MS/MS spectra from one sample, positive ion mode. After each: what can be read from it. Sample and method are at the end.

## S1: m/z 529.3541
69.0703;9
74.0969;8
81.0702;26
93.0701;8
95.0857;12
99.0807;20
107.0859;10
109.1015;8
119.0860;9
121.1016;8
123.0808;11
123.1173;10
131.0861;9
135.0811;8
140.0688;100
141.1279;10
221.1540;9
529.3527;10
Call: Small ions: 141.1279 C9H17O+, 135.0811 C9H11O+, 131.0861 C10H11+, 123.1173 C9H15+, 123.0808 C8H11O+, 121.1016 C9H13+, 119.0860 C9H11+, 109.1015 C8H13+, 107.0859 C8H11+, 99.0807 C6H11O+, 95.0857 C7H11+, 93.0701 C7H9+, 81.0702 C6H9+, 74.0969 C4H12N+, 69.0703 C5H9+. Observed at 4.6 min.

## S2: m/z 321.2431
81.0702;47 [C6H9+]
93.0701;21 [C7H9+]
95.0858;53 [C7H11+]
99.0444;21 [C5H7O2+]
107.0858;20 [C8H11+]
109.1016;38 [C8H13+]
119.0860;21 [C9H11+]
121.1017;72 [C9H13+]
135.1174;37 [C10H15+]
139.0761;25 [C8H11O2+]
161.1330;19 [C12H17+]
189.1646;29 [C14H21+]
191.1073;27 [C12H15O2+]
191.1801;100 [C14H23+]
192.1839;21
229.1957;19 [C17H25+]
285.2223;20 [C20H29O+]
303.2325;63 [C20H31O2+]
Call: Likely formula C20H32O3 ([M+H]+, ion C20H33O3+). Observed at 4.5 min.

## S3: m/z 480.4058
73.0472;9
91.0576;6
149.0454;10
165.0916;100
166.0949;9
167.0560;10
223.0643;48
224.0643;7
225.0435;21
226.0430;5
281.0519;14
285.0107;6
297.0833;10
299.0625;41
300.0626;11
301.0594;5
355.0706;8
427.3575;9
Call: Small ions: 165.0916 C10H13O2+, 149.0454 C5H9O5+. Observed at 6.4 min.

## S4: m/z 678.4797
57.0704;16 [C4H9+]
71.0860;27 [C5H11+]
85.1014;18 [C6H13+]
87.0443;28 [C4H7O2+]
89.0599;100 [C4H9O2+]
121.0651;10 [C8H9O+]
131.0709;6 [C6H11O3+]
132.0098;4
133.0865;50 [C6H13O3+]
134.0897;4
135.0810;6 [C9H11O+]
147.0809;6 [C10H11O+]
177.1129;13 [C8H17O4+]
247.2061;17 [C17H27O+]
248.2098;5
291.2324;26 [C19H31O2+]
292.2359;6
553.1948;4
Call: [M+NH4]+ of C35H64O11; a weak lead is CC(C)CCCCCCc1ccc(OCCOCCOCCOCCOCCOCCOCCOCCOCCOCCO)cc1 or something close to it. Class: Phenol ethers. Observed at 5.8 min.
Possible structures for C35H64O11 [M+NH4]+ (probability): 0.29 CCCCCCCCCc1ccc(OCCOCCOCCOCCOCCOCCOCCOCCOCCOCCO)cc1 | 0.14 CCCCCCC(C)(C)c1ccc(OCCOCCOCCOCCOCCOCCOCCOCCOCCOCCO)cc1 | 0.06 CC(C)C(C)CC(C)(C)c1ccc(OCCOCCOCCOCCOCCOCCOCCOCCOCCOCCO)cc1 | 0.03 CC(C)CCCCCCc1ccc(OCCOCCOCCOCCOCCOCCOCCOCCOCCOCCO)cc1 | 0.48 other

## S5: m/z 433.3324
81.0702;11 [C6H9+]
85.0651;12 [C5H9O+]
89.0601;18
109.1016;13 [C8H13+]
119.0860;30 [C9H11+]
133.0866;11
147.1175;18 [C11H15+]
159.1174;15 [C12H15+]
161.1326;14 [C12H17+]
173.1331;11 [C13H17+]
255.2113;81 [C19H27+]
256.2142;15
273.2219;100 [C19H29O+]
274.2252;27
357.2796;13 [C24H37O2+]
415.3214;34 [C27H43O3+]
416.3238;11
433.3327;19 [C27H45O4+ (precursor)]
Call: [M+H]+ of C27H44O4; a weak lead is Barbourgenin, CC1C2C(CC3C4CCC5CC(O)CCC5(C)C4CCC32C)OC12CCC(CO)CO2 or something close to it. Observed at 4.9 min.

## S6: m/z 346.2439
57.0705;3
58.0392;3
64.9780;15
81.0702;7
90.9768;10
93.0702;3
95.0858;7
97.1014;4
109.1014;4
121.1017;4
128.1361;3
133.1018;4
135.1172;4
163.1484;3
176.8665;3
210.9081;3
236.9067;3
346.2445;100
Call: Small ions: 135.1172 C10H15+, 133.1018 C10H13+, 121.1017 C9H13+, 109.1014 C8H13+, 97.1014 C7H13+, 95.0858 C7H11+, 93.0702 C7H9+, 81.0702 C6H9+, 57.0705 C4H9+. Observed at 5.4 min.

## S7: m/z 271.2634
55.0550;19 [C4H7+]
57.0705;40 [C4H9+]
67.0548;11 [C5H7+]
69.0705;21 [C5H9+]
71.0861;24 [C5H11+]
81.0702;10 [C6H9+]
83.0860;16 [C6H11+]
95.0859;21 [C7H11+]
103.0759;29 [C5H11O2+]
110.0716;10
111.0808;9 [C7H11O+]
117.0918;18 [C6H13O2+]
121.1018;16 [C9H13+]
124.0876;10
148.0875;16
163.0986;12
230.1409;15
271.2638;100 [C17H35O2+ (precursor)]
Call: Likely formula C17H34O2 ([M+H]+, ion C17H35O2+). Observed at 7.6 min.

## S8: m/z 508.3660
67.0548;10 [C5H7+]
69.0704;9 [C5H9+]
81.0702;24 [C6H9+]
93.0701;10 [C7H9+]
95.0857;18 [C7H11+]
107.0858;14 [C8H11+]
109.1016;15 [C8H13+]
118.0868;9 [C5H12NO2+]
119.0860;15 [C9H11+]
121.1016;13 [C9H13+]
133.1019;10 [C10H13+]
135.1173;10 [C10H15+]
145.1016;10 [C11H13+]
147.1174;13 [C11H15+]
159.1172;10 [C12H15+]
180.1025;16 [C10H14NO2+]
408.2755;9 [C23H38NO5+]
508.3657;100 [C29H50NO6+ (precursor)]
Call: Best ion formula, uncertain: C29H50NO6+. This ion alone may not settle the call. Observed at 4.0 min.

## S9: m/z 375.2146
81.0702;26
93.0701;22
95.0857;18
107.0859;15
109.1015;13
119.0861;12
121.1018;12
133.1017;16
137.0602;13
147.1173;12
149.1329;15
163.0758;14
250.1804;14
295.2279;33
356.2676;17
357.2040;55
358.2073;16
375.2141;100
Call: Losses from the precursor: H2O to 357.2040. Small ions: 149.1329 C11H17+, 147.1173 C11H15+, 137.0602 C8H9O2+, 133.1017 C10H13+, 121.1018 C9H13+, 119.0861 C9H11+, 109.1015 C8H13+, 107.0859 C8H11+, 95.0857 C7H11+, 93.0701 C7H9+, 81.0702 C6H9+. Observed at 4.2 min.

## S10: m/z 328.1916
71.0497;4 [C4H7O+]
81.0703;7 [C6H9+]
93.0702;4 [C7H9+]
95.0858;4 [C7H11+]
99.0808;4 [C6H11O+]
105.0703;5 [C8H9+]
107.0859;4 [C8H11+]
125.0967;4 [C8H13O+]
131.0499;4 [C9H7O+]
133.0654;11 [C9H9O+]
137.0604;31 [C8H9O2+]
138.0638;6
151.0758;4 [C9H11O2+]
163.0758;18 [C10H11O2+]
164.0793;7
266.1546;4 [C18H20NO+]
275.2010;4
328.1913;100 [C20H26NO3+ (precursor)]
Call: Best ion formula, uncertain: C20H26NO3+. Observed at 3.1 min.

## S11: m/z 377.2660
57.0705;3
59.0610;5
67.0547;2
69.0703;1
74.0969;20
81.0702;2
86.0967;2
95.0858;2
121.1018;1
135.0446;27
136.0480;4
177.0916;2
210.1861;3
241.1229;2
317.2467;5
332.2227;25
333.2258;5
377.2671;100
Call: Best ion formula, uncertain: C21H38NaO4+. A better scan would help confirm this. Observed at 5.4 min.

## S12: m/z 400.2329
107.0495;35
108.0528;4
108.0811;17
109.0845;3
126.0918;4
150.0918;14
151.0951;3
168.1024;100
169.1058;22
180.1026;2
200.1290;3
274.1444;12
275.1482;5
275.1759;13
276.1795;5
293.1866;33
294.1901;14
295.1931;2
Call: Small ions: 168.1024 C9H14NO2+, 150.0918 C9H12NO+, 108.0811 C7H10N+, 107.0495 C7H7O+. Observed at 3.8 min.

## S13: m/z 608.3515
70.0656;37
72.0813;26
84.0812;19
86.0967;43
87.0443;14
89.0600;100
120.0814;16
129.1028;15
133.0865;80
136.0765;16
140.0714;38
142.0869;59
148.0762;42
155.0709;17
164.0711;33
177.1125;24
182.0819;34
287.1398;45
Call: Small ions: 155.0709 C8H11O3+, 142.0869 C7H12NO2+, 140.0714 C7H10NO2+, 136.0765 C8H10NO+, 133.0865 C6H13O3+, 129.1028 C6H13N2O+, 120.0814 C8H10N+, 89.0600 C4H9O2+, 87.0443 C4H7O2+, 86.0967 C5H12N+, 84.0812 C5H10N+, 72.0813 C4H10N+, 70.0656 C4H8N+. Often a marker: 136.0765 (tyrosine immonium), 133.0865 (polyethylene glycol unit), 120.0814 (phenylalanine immonium); isomers are possible. Tentative formulas, best first: C26H50N5O11+ (100% of fragment height). Observed at 2.6 min.

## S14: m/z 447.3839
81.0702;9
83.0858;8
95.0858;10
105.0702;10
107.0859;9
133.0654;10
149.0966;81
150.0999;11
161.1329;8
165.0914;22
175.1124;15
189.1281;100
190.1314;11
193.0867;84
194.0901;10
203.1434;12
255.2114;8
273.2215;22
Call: Tentative formulas, best first: C29H51O3+ (82% of fragment height). Assuming C29H51O3+: assigned ions: 273.2215 C19H29O+, 203.1434 C14H19O+, 193.0867 C11H13O3+, 189.1281 C13H17O+, 175.1124 C12H15O+, 165.0914 C10H13O2+, 161.1329 C12H17+, 149.0966 C10H13O+, 133.0654 C9H9O+, 107.0859 C8H11+, 105.0702 C8H9+, 95.0858 C7H11+, 83.0858 C6H11+, 81.0702 C6H9+. Observed at 5.3 min.

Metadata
Source: Homo sapiens
Acquired on: Q Exactive
Study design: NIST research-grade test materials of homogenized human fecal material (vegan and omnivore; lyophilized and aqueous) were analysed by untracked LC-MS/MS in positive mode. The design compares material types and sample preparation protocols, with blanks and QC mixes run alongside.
Extract: methanol-water (1:1)
Material: feces
Treatment: vegan diet
Material form: lyophilized
Method: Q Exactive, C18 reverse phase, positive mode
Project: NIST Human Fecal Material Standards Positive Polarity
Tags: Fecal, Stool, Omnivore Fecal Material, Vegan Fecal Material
